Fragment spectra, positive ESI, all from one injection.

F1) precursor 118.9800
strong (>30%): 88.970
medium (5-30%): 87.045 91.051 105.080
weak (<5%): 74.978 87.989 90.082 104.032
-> Likely inorganic or metal-containing ion. A better scan would help confirm this. Confidence 0.78. Retention 799 s.

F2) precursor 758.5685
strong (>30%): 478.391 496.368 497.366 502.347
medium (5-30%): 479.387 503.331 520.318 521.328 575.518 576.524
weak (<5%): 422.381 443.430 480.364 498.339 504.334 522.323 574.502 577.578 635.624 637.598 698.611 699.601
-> Ion formula probably C42H81NO8P+. Confidence 0.66. Retention 800 s.
Fragment ions: 478.391 C29H52NO4+ | 479.387 C26H56O5P+ | 502.347 C23H53NO8P+ | 521.328 C26H50O8P+

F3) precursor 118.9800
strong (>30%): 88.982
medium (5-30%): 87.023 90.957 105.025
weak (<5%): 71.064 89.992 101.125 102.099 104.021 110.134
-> Likely inorganic or metal-containing ion. A better scan would help confirm this. Confidence 0.78. Retention 800 s.

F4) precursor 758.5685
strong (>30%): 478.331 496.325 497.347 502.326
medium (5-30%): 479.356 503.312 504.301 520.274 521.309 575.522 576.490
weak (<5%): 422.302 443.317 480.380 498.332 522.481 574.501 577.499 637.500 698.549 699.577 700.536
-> Ion formula probably C42H81NO8P+. A better scan would help confirm this. Retention 801 s.

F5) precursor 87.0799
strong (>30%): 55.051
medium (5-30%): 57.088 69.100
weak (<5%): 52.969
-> Ion formula probably C5H11O+. Some main peaks are unassigned, so the spectrum may be mixed. Retention 801 s.

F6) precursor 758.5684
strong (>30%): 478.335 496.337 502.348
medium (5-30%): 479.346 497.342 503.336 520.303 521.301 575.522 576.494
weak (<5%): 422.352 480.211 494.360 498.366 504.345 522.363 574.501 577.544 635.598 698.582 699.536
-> Ion formula probably C42H81NO8P+. A better scan would help confirm this. Confidence 0.63. Retention 802 s.
Fragment ions: 479.346 C25H52O6P+ | 496.337 C24H51NO7P+ | 502.348 C23H53NO8P+ | 504.345 C26H51NO6P+ | 520.303 C25H47NO8P+

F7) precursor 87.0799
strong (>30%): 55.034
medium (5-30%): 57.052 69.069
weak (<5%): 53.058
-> Ion formula probably C5H11O+. A better scan would help confirm this. Some main peaks are unassigned, so the spectrum may be mixed. Retention 805 s.

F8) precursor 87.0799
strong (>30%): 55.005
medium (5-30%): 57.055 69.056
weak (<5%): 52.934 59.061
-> Ion formula probably C5H11O+. A better scan would help confirm this. Some main peaks are unassigned, so the spectrum may be mixed. Retention 806 s.

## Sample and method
Organism: Homo sapiens
Mass spectrometer: LTQ Orbitrap Velos (Thermo Scientific)
This injection: material: maternal plasma
Project: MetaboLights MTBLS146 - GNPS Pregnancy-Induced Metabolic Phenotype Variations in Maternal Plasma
